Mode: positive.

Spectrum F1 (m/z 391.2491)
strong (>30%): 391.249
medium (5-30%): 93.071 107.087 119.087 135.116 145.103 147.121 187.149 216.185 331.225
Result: Tentative composition C23H35O5+. Eluted at 10.1 min.

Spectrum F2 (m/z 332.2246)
strong (>30%): 135.044 [C8H7O2+ (C12H23NO lost)]
medium (5-30%): 93.066 105.034 [C7H5O+] 116.112 131.052 135.115 136.050 145.063 199.112 [C14H15O+ (C6H15NO2 lost)] 257.157
Result: Tentative composition C20H30NO3+. (p = 0.80). Eluted at 9.3 min.

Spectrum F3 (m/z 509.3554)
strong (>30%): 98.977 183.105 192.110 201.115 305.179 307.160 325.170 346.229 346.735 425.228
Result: Unassigned. Eluted at 9.1 min.

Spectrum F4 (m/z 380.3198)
strong (>30%): 102.056 [C4H8NO2+]
medium (5-30%): 95.087 [C7H11+] 107.086 [C8H11+] 119.087 [C9H11+] 121.101 [C9H13+] 133.102 [C10H13+] 147.117 [C11H15+] 173.133 [C13H17+] 303.270 [C21H35O+ (C2H7NO2 lost)] 320.299
Result: Ion C23H42NO3+, likely [M+H]+ of C23H41NO3; structure open. (p = 0.72). Eluted at 9.2 min.

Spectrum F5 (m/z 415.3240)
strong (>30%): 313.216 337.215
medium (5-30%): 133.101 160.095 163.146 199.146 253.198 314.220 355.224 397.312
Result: Composition C27H43O3+; not identified further. Eluted at 9.3 min.

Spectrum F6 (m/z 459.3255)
strong (>30%): 141.066 [C6H9N2O2+] 459.325 [precursor]
medium (5-30%): 95.085 [C7H11+] 105.072 [C8H9+] 107.085 [C8H11+] 119.087 [C9H11+] 142.069 147.119 [C11H15+] 159.119 [C12H15+] 383.337
Result: Tentative composition C27H43N2O4+. A better scan would help confirm this. (p = 0.77). Eluted at 8.9 min.

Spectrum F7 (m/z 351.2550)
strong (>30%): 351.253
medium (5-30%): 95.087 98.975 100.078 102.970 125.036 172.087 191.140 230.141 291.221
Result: Tentative composition C21H35O4+. The call may need more than this one scan. Eluted at 10.2 min.

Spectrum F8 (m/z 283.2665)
strong (>30%): 93.071 [C7H9+ (C11H26O2 lost)] 95.087 [C7H11+ (C11H24O2 lost)] 97.065 [C6H9O+ (C12H26O lost)] 107.087 [C8H11+ (C10H24O2 lost)] 109.102 [C8H13+ (C10H22O2 lost)] 121.102 [C9H13+ (C9H22O2 lost)] 135.117 [C10H15+ (C8H20O2 lost)] 149.134 [C11H17+ (C7H18O2 lost)] 163.149 177.166
Result: Tentative composition C18H35O2+. Another ion of the same compound would help confirm this. (p = 0.78). Eluted at 10.3 min.

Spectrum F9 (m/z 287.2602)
strong (>30%): 93.070 [C7H9+ (C10H26O3 lost)] 95.086 [C7H11+ (C10H24O3 lost)] 109.102 [C8H13+ (C9H22O3 lost)] 121.103 [C9H13+ (C8H22O3 lost)] 135.119 [C10H15+ (C7H20O3 lost)]
medium (5-30%): 91.056 97.066 [C6H9O+ (C11H26O2 lost)] 107.086 [C8H11+ (C9H24O3 lost)] 110.105 149.132 [C11H17+ (C6H18O3 lost)]
Result: Ion C17H35O3+, likely [M+H]+ of C17H34O3; structure open. (p = 0.89). Eluted at 9.0 min.

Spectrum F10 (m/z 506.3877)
strong (>30%): 132.103 [C6H14NO2+] 161.133 [C12H17+] 304.300 [C21H38N+] 321.258 339.270 350.308 [C22H40NO2+ (C8H12O3 lost)] 470.366 [C30H48NO3+ (2 H2O lost)] 471.372 504.368
medium (5-30%): 135.115
Result: [M+H]+ of C30H51NO5; probably leucinodeoxycholic acid, CC(C)CC(NC(=O)CCC(C)C1CCC2C3CCC4CC(O)CCC4(C)C3CC(O)C12C)C(=O)O or a near isomer. Likely class: Steroids and steroid derivatives. (p = 0.71). Eluted at 8.7 min.
Candidates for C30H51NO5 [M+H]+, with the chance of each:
  leucinodeoxycholic acid, CC(C)CC(NC(=O)CCC(C)C1CCC2C3CCC4CC(O)CCC4(C)C3CC(O)C12C)C(=O)O: 0.71
  Ile-DCA, CCC(C)C(NC(=O)CCC(C)C1CCC2C3CCC4CC(O)CCC4(C)C3CC(O)C12C)C(=O)O: 0.03
  something else: 0.26

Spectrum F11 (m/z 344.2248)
strong (>30%): 135.045 [C8H7O2+] 344.224 [precursor]
medium (5-30%): 112.076 [C6H10NO+ (*C(=O)N1CCCCC1)] 136.048 222.189
weak (<5%): 131.049 147.079 149.061 154.123
Result: Likely Piperolein B, O=C(CCCCCCC=Cc1ccc2c(c1)OCO2)N1CCCCC1 (C21H29NO3, [M+H]+). (p = 0.79). Eluted at 9.8 min.
Candidates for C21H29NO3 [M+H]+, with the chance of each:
  Piperolein B, O=C(CCCCCCC=Cc1ccc2c(c1)OCO2)N1CCCCC1: 0.79
  something else: 0.21

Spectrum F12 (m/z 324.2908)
strong (>30%): 252.273 264.270 [C18H34N+ (C2H4O2 lost)]
medium (5-30%): 105.072 121.103 [C9H13+] 135.119 [C10H15+ (C10H23NO2 lost)] 149.130 187.148 199.148 213.160 265.273
Result: Tentative composition C20H38NO2+. (p = 0.79). Eluted at 10.0 min.

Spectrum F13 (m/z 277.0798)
strong (>30%): 165.071 [C13H9+ (C6H5Cl lost)] 241.103 [C19H13+ (HCl lost)]
medium (5-30%): 166.074 199.032 [C13H8Cl+ (C6H6 lost)] 201.029 239.086 240.094 242.110 243.114 277.079 [precursor]
Result: [M+H-H2O]+ of C19H15ClO; a weak lead is (2-Chlorophenyl)diphenylmethanol, OC(c1ccccc1)(c1ccccc1)c1ccccc1Cl or something close to it. (p = 0.52). Eluted at 9.6 min.
Candidates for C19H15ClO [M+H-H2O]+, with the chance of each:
  (2-Chlorophenyl)diphenylmethanol, OC(c1ccccc1)(c1ccccc1)c1ccccc1Cl: 0.44
  something else: 0.56

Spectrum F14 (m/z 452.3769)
strong (>30%): 128.107 174.112 [C8H16NO3+]
medium (5-30%): 118.050 123.118 [C9H15+] 130.061 146.118 152.070 161.134 [C12H17+] 163.149 [C12H19+] 175.116
Result: Tentative composition C27H50NO4+. A better scan would help confirm this. (p = 0.75). Eluted at 10.2 min.

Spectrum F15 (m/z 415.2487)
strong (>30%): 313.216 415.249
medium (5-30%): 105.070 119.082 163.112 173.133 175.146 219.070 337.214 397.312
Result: Not annotated. Eluted at 9.4 min.

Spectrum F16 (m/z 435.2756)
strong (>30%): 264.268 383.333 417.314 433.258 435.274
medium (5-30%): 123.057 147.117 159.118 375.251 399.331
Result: Precursor loses C2H4O2 to 375.251. By mass alone: 159.118 C12H15+, 147.117 C11H15+. Eluted at 8.7 min.

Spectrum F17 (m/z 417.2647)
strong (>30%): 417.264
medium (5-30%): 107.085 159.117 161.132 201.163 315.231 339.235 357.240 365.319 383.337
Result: Precursor loses C2H4O2 to 357.240. Eluted at 9.7 min.

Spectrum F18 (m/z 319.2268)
strong (>30%): 107.085 [C8H11+] 121.102 [C9H13+ (C11H18O3 lost)] 131.089 145.101 [C11H13+ (C9H18O3 lost)] 147.117 [C11H15+ (C9H16O3 lost)] 159.117 [C12H15+ (C8H16O3 lost)] 173.136 189.166 245.229 [C18H29+ (C2H2O3 lost)] 285.257
Result: Tentative composition C20H31O3+. (p = 0.56). Eluted at 10.1 min.

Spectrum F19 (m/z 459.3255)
strong (>30%): 139.051 [C6H7N2O2+] 459.326 [precursor]
medium (5-30%): 95.085 [C7H11+] 121.040 [C6H5N2O+] 140.055
weak (<5%): 123.117 [C9H15+] 133.103 [C10H13+] 161.131 165.091 [C10H13O2+] 441.315 [C27H41N2O3+ (H2O lost)]
Result: Tentative composition C27H43N2O4+. (p = 0.65). Eluted at 9.5 min.
Candidates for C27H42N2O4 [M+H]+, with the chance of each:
  COCC12CCC(C)(O)CC1CCC1C3CCC(C(=O)Cn4cc(OC)cn4)C3(C)CCC12: 0.23
  COCC1(O)CCC2(C)C(CCC3C2CCC2(C)C(C(=O)Cn4cc(OC)cn4)CCC32)C1: 0.16
  CC1(C2CCC3(O)C4CCC5CC(NC(=O)CN)CCC5(C)C4CCC23C)C=CC(=O)OC1: 0.05
  something else: 0.56

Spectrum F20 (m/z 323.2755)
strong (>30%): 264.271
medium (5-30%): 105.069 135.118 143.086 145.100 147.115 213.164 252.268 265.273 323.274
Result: Composition C24H35+; not identified further. A better scan would help confirm this. Much of the strong signal is not assigned to this ion. Eluted at 10.0 min.

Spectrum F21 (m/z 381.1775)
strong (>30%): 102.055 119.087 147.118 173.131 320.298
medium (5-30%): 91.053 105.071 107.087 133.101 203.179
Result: By mass alone: 147.118 C11H15+, 107.087 C8H11+, 105.071 C8H9+, 102.055 C4H8NO2+. Eluted at 9.2 min.

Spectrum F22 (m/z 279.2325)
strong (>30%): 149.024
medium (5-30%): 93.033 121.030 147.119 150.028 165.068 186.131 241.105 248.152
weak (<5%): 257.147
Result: Composition C18H31O2+; not identified further. A better scan would help confirm this. Much of the strong signal is not assigned to this ion. Eluted at 9.9 min.

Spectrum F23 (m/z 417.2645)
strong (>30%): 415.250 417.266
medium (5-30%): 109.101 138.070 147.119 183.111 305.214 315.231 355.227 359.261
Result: Tentative composition C25H37O5+. A better scan would help confirm this. Eluted at 9.3 min.

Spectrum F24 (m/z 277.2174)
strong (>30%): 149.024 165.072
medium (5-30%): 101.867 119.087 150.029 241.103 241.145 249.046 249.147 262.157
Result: Tentative composition C18H29O2+. The call may need more than this one scan. Much of the strong signal is not assigned to this ion. Eluted at 9.8 min.

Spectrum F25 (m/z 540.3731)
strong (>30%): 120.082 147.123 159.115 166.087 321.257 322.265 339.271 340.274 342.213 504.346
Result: [M+H]+ of C33H49NO5; a weak lead is Phe-DCA, CC(CCC(=O)NC(Cc1ccccc1)C(=O)O)C1CCC2C3CCC4CC(O)CCC4(C)C3CC(O)C12C or something close to it. Eluted at 8.9 min.

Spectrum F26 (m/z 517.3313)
strong (>30%): 139.052 [C6H7N2O2+] 517.331 [precursor]
medium (5-30%): 113.061 [C6H9O2+] 121.039 [C6H5N2O+] 140.055 141.064 147.119 [C11H15+] 356.296 [C24H38NO+ (C5H7NO5 lost)] 457.309 [C27H41N2O4+ (C2H4O2 lost)] 515.339
Result: Tentative composition C29H45N2O6+. (p = 0.54). Eluted at 8.6 min.

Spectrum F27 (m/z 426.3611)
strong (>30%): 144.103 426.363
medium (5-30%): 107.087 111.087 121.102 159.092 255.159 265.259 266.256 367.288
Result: Composition C25H48NO4+; not identified further. A better scan would help confirm this. Eluted at 9.8 min.

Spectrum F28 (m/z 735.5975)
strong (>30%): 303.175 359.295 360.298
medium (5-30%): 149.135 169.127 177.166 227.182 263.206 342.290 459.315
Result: Tentative composition C48H79O5+. Eluted at 10.0 min.

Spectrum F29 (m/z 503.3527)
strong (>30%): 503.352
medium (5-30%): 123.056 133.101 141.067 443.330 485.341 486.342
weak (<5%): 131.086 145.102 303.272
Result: Precursor loses H2O to 485.341, C2H4O2 to 443.330. Ranked ion formulas (unconfirmed): C29H47N2O5+ (91% of fragment height). Assuming C29H47N2O5+: assigned ions: 485.341 C29H45N2O4+, 443.330 C27H43N2O3+, 303.272 C21H35O+, 145.102 C11H13+, 141.067 C6H9N2O2+, 133.101 C10H13+, 131.086 C10H11+, 123.056 C6H7N2O+. Eluted at 9.5 min.

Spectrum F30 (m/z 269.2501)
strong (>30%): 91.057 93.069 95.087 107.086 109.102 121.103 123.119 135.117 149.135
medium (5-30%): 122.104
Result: Composition C17H33O2+; not identified further. A better scan would help confirm this. Much of the strong signal is not assigned to this ion. Eluted at 9.0 min.

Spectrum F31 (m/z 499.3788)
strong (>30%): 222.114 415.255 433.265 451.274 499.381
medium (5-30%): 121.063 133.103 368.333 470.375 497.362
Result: By mass alone: 133.103 C10H13+. Eluted at 9.9 min.

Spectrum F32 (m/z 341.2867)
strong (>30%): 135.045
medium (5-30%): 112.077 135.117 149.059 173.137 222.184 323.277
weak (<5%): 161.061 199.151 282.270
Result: Composition C24H37O+; not identified further. A better scan would help confirm this. Much of the strong signal is not assigned to this ion. Eluted at 9.8 min.

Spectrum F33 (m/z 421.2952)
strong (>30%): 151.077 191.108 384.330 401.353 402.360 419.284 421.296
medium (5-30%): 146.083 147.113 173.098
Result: Unknown. Eluted at 8.9 min.

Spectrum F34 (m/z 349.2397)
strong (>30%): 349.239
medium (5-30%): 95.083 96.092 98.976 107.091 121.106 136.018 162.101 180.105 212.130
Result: Tentative composition C21H33O4+. A better scan would help confirm this. Eluted at 9.1 min.

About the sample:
The study covers: Homo sapiens, Rattus norvegicus
MS platform: maXis
Preparation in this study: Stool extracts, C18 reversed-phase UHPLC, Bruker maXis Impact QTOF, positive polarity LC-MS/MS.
Run details: material: stool; method: C18 RP-UHPLC, positive mode, Bruker maXis Impact
Data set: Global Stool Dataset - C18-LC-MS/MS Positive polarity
